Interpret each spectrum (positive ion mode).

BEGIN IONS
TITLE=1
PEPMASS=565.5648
225.929 10
281.295 25 C18H37N2+
282.279 96 C18H36NO+
283.283 26
284.297 13 C18H38NO+
299.307 22 C18H39N2O+
309.327 37 C20H41N2+
310.310 100 C20H40NO+
311.313 24
327.337 22 C20H43N2O+
328.338 13
394.406 15 C26H52NO+ loss of C10H21NO
425.408 11 C26H53N2O2+ loss of C10H20
426.401 13
END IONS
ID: [M+H]+ of C36H72N2O2; a weak lead is N-[2-(hexadecanoylamino)ethyl]octadecanamide, CCCCCCCCCCCCCCCCCC(=O)NCCNC(=O)CCCCCCCCCCCCCCC or something close to it. A better scan would help confirm this. (p = 0.69). Retention time: 10.1 min.
Chance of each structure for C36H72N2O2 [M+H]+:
- N-[2-(hexadecanoylamino)ethyl]octadecanamide, CCCCCCCCCCCCCCCCCC(=O)NCCNC(=O)CCCCCCCCCCCCCCC (0.69)
- not listed (0.31)

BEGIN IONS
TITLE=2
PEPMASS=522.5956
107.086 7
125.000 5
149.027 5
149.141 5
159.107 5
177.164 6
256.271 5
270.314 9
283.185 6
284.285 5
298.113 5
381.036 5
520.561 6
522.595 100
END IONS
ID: Best ion formula, uncertain: C36H76N+. A better scan would help confirm this. Retention time: 10.2 min.

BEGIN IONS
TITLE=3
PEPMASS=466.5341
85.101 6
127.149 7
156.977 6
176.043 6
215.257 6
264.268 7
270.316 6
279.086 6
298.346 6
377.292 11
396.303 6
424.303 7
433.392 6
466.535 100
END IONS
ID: Best ion formula, uncertain: C32H68N+. Retention time: 9.8 min.

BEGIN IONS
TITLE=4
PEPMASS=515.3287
105.067 13
147.120 21
197.038 26
291.076 76 C15H16O4P+
292.078 13
329.128 11 C19H22O3P+ loss of C12H26O
347.140 100 C19H24O4P+ loss of C12H24
348.145 24
403.202 98 C23H32O4P+ loss of C8H16
404.209 39
405.200 12
459.267 27 C27H40O4P+ loss of C4H8
460.266 22
513.390 11
END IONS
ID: C31H48O4P+; most likely C31H47O4P as [M+H]+. No structure assigned. (p = 0.84). Retention time: 9.5 min.
Chance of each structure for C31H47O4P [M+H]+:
- CC(=O)CP(=O)(Oc1ccc(C(C)(C)C)cc1C(C)(C)C)Oc1ccc(C(C)(C)C)cc1C(C)(C)C (in silico) (0.06)
- CC(C)(C)c1cc2c(c(C(C)(C)C)c1)OP(=O)(O)Oc1c(cc(C(C)(C)C)cc1C(C)(C)C)CCC2 (0.06)
- not listed (0.88)

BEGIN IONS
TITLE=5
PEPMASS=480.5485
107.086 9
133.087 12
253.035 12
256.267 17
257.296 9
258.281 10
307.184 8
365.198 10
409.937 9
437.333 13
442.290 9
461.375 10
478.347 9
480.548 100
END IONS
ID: Best ion formula, uncertain: C33H70N+. A better scan would help confirm this. Retention time: 10.3 min.

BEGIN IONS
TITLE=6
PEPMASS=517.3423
83.084 8 C6H11+
164.084 9
230.032 8
251.047 37
269.053 8
307.109 75 C16H20O4P+
308.111 8
309.036 7
356.745 8
363.171 100 C20H28O4P+ loss of C11H22
364.175 21
419.234 14 C24H36O4P+ loss of C7H14
514.410 9
515.348 23
END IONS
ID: C31H50O4P+; most likely C31H49O4P as [M+H]+. No structure assigned. Class: Organic phosphoric acids and derivatives. (p = 0.89). Retention time: 10.3 min.
Chance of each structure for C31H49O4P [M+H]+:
- CC(C)OP(=O)(Oc1ccc(C(C)(C)C)cc1C(C)(C)C)Oc1ccc(C(C)(C)C)cc1C(C)(C)C (in silico) (0.14)
- CCCOP(=O)(Oc1ccc(C(C)(C)C)cc1C(C)(C)C)Oc1ccc(C(C)(C)C)cc1C(C)(C)C (in silico) (0.06)
- not listed (0.80)

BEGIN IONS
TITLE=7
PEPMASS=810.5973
108.920 7
115.081 7
125.004 7
179.931 7
184.074 100
184.120 8
185.077 8
186.084 15
239.238 9 C16H31O+
265.277 7
624.456 9 C32H67NO8P+ loss of C14H18
673.609 7
674.628 8
808.585 13
END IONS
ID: Probably PC 38:4, C46H84NO8P, as [M+H]+. (p = 0.83). Retention time: 8.0 min.

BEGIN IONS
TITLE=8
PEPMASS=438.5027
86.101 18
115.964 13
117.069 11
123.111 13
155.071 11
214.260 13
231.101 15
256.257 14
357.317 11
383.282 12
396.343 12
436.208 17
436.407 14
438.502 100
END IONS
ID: Best ion formula, uncertain: C30H64N+. A better scan would help confirm this. Some main peaks are unassigned, so the spectrum may be mixed. Retention time: 9.8 min.

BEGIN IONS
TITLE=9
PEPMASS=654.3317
184.080 16
264.268 46 C18H34N+
338.034 15 C14H14NO5P2+
393.084 49 C15H23O8P2+
525.178 48 C25H35O8P2+ loss of C8H19N
525.272 16
581.242 100 C29H43O8P2+ loss of C4H11N
581.320 14
582.246 34
583.249 21
637.301 97 C33H51O8P2+ loss of NH3
637.515 13
638.308 47
639.318 36
END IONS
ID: Best ion formula, uncertain: C33H54NO8P2+. This spectrum alone may not be enough to confirm it. (p = 0.68). Retention time: 8.7 min.

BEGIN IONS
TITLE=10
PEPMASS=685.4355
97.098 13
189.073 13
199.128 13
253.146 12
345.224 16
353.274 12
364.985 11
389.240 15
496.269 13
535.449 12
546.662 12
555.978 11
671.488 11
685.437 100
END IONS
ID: Ion formula C42H63NaO4P+; adduct and structure open. This ion alone may not settle the call. Retention time: 9.5 min.

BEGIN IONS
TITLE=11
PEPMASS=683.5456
140.136 5
176.062 5
304.306 5
351.189 5
351.256 10 C21H35O4+
353.267 100
354.270 17
355.271 8
365.198 4
438.099 5
495.090 5
495.269 6
551.329 7
663.455 10
END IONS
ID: Ion formula C38H76NaO8+; adduct and structure open. A better scan would help confirm this. (p = 0.91). Retention time: 8.4 min.

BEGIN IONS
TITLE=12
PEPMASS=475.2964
107.059 4
147.116 8 C11H15+
251.048 100
252.048 13
253.788 4
307.109 96 C16H20O4P+ loss of C12H24
307.166 5
308.110 23
325.108 4
351.195 4
363.171 52 C20H28O4P+ loss of C8H16
364.176 19
365.175 4
419.226 6
END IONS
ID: Best ion formula, uncertain: C28H44O4P+. A better scan would help confirm this. (p = 0.85). Retention time: 8.2 min.
Chance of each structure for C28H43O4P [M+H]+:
- CC(C)(C)CC(C)(C)c1ccc(OP(=O)(O)Oc2ccc(C(C)(C)CC(C)(C)C)cc2)cc1 (0.15)
- bis(4-tert-butylphenyl) 2-ethylhexyl phosphate, CCCCC(CC)COP(=O)(Oc1ccc(C(C)(C)C)cc1)Oc1ccc(C(C)(C)C)cc1 (0.13)
- not listed (0.72)

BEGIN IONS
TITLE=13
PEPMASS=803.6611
86.094 6
97.100 6 C7H13+
177.121 5
184.073 100 C5H15NO4P+
184.128 6
184.191 7
185.079 8
186.078 16
189.998 7
243.126 6
416.702 6
661.619 10
757.112 6
782.875 6
END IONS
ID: Best ion formula, uncertain: C45H92N2O7P+. Retention time: 8.1 min.

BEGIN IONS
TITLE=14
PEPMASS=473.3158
117.959 9
148.125 10
245.151 10
249.066 47 C13H14O3P+
250.072 10
305.130 70 C17H22O3P+ loss of C12H24
306.132 14
326.281 13
361.193 100 C21H30O3P+ loss of C8H16
361.249 10
362.202 13
417.251 14
471.328 29
471.372 13
END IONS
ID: C29H46O3P+; most likely C29H45O3P as [M+H]+. No structure assigned. Class: Benzene and substituted derivatives. (p = 0.85). Retention time: 9.8 min.
Chance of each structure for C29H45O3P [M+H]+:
- CC(C)(C)c1ccc(OP(C)(=O)Oc2ccc(C(C)(C)C)cc2C(C)(C)C)c(C(C)(C)C)c1 (0.25)
- bis(2,4-ditert-butylphenyl) methyl phosphite, COP(Oc1ccc(C(C)(C)C)cc1C(C)(C)C)Oc1ccc(C(C)(C)C)cc1C(C)(C)C (0.14)
- Cc1cc(C(C)(C)C)c(OP(O)Oc2ccc(C(C)(C)C)cc2C(C)(C)C)c(C(C)(C)C)c1 (0.11)
- not listed (0.50)

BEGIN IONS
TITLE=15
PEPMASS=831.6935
63.987 10
127.115 11
184.075 100
185.078 23
252.267 12 C17H34N+
264.268 17 C18H34N+
283.019 9
283.283 9
283.998 15
308.299 9
311.298 9
632.623 12
649.625 11
810.689 9
END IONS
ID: A weak lead: SM 42:0;O4, C47H97N2O8P, [M+H-H2O]+. (p = 0.57). Retention time: 10.0 min.

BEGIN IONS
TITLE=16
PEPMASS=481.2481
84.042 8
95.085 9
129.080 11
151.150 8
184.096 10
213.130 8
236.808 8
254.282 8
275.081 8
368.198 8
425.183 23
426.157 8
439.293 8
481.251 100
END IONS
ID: Precursor loses C4H8 to 425.183. Small ions: 95.085 C7H11+. Formula: undetermined. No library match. Retention time: 9.2 min.

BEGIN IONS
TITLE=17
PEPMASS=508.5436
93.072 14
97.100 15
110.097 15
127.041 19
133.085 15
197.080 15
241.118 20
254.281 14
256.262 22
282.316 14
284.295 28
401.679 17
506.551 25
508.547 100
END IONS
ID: Best ion formula, uncertain: C34H70NO+. A better scan would help confirm this. Retention time: 10.2 min.

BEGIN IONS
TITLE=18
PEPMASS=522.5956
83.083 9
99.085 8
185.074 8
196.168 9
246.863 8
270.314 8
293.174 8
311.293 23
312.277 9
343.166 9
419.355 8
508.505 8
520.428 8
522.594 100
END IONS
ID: Best ion formula, uncertain: C36H76N+. A better scan would help confirm this. Retention time: 9.6 min.

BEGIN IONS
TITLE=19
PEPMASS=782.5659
86.095 6 C5H12N+
146.981 23
184.073 100 C5H15NO4P+
575.502 6 C37H67O4+
577.512 7
597.482 7 C32H70O7P+ loss of C12H11NO
599.492 11
600.495 7
721.481 6
723.488 7
724.498 8
725.550 8 C42H78O7P+ loss of C2H3NO
780.549 6
782.569 11 C44H81NO8P+ precursor
END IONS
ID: Probably PC 36:4, C44H80NO8P, as [M+H]+. (p = 0.89). Retention time: 10.0 min.

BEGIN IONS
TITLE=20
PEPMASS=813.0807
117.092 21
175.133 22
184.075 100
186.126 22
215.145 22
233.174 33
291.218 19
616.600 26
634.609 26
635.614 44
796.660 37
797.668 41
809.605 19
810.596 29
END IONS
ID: Small ions: 117.092 C6H13O2+. Formula: undetermined. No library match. Retention time: 10.2 min.

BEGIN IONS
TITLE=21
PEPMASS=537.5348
89.877 10
123.120 9
250.153 9
264.267 17 C18H34N+
282.280 100 C18H36NO+
282.320 9
283.284 27
284.291 9
299.304 40 C18H39N2O+
489.805 12
491.368 10
492.549 13
522.515 12
535.557 11
END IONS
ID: Best ion formula, uncertain: C34H69N2O2+. Class: Fatty Acyls. (p = 0.82). Retention time: 10.3 min.
Chance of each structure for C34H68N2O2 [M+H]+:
- N-[2-(hexadecanoylamino)ethyl]hexadecanamide, CCCCCCCCCCCCCCCC(=O)NCCNC(=O)CCCCCCCCCCCCCCC (0.38)
- 2-hexyl-N-[2-(2-hexyldecanoylamino)ethyl]decanamide, CCCCCCCCC(CCCCCC)C(=O)NCCNC(=O)C(CCCCCC)CCCCCCCC (0.05)
- N-[4-(tetradecanoylamino)butyl]hexadecanamide, CCCCCCCCCCCCCCCC(=O)NCCCCNC(=O)CCCCCCCCCCCCC (0.03)
- not listed (0.54)

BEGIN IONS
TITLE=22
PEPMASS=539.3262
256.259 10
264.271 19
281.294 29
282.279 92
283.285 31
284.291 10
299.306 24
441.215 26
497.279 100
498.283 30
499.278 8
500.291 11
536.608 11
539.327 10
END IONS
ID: Best ion formula, uncertain: C31H49NaO4P+. This ion alone may not settle the call. Some main peaks are unassigned, so the spectrum may be mixed. Retention time: 10.3 min.

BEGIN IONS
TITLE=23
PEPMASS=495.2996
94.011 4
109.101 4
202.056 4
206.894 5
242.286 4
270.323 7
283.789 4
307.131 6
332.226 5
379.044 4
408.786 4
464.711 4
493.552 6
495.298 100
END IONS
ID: Best ion formula, uncertain: C29H45NaO3P+. This ion alone may not settle the call. Retention time: 9.8 min.

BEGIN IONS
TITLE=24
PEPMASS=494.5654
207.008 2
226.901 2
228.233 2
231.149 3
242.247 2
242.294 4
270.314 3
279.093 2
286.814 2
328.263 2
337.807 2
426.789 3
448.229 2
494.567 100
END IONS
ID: Best ion formula, uncertain: C34H72N+. A better scan would help confirm this. Retention time: 10.3 min.

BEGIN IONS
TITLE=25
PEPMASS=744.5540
83.088 12
124.998 15
164.008 18
184.075 100
267.280 11
280.120 11
313.283 12
413.271 11
422.472 11 C29H60N+
443.242 12
513.220 10
601.510 13
603.533 30 C39H71O4+ loss of C2H8NO4P
605.549 17 C39H73O4+ loss of C2H6NO4P
END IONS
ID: Best ion formula, uncertain: C41H79NO8P+. Class: Glycerophospholipids. (p = 0.83). Retention time: 7.9 min.

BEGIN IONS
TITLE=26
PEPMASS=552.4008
104.107 12 C5H14NO+
124.117 12
252.268 15 C17H34N+
264.270 100 C18H34N+
265.268 22
281.232 12
282.282 15 C18H36NO+
283.279 24
355.197 10
381.394 11
411.380 26
411.435 12
412.385 20
550.634 32
END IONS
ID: Best ion formula, uncertain: C28H59NO7P+. A better scan would help confirm this. (p = 0.76). Retention time: 9.4 min.

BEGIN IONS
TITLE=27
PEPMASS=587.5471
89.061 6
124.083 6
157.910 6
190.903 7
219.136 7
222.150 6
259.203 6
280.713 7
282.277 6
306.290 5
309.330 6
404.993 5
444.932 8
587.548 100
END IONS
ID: Ion formula C36H72N2NaO2+; adduct and structure open. This ion alone may not settle the call. Retention time: 10.1 min.

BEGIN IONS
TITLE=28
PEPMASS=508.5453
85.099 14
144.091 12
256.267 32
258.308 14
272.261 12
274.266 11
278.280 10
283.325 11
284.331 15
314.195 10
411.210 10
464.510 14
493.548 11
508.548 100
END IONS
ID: Best ion formula, uncertain: C34H70NO+. A better scan would help confirm this. Retention time: 9.7 min.

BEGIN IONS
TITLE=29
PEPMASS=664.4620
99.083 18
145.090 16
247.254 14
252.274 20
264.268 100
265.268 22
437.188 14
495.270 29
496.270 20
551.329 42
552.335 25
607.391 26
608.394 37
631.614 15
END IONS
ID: Best ion formula, uncertain: C42H64O4P+. What was isolated is the M+1 isotope of that ion. Retention time: 9.7 min.

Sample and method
Study organism: Homo sapiens
Instrument: maXis
Preparation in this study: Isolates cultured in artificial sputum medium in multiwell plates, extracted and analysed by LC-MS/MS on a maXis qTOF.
Medium: artificial sputum medium
Material: culture
Title: CF Strains ASM Media
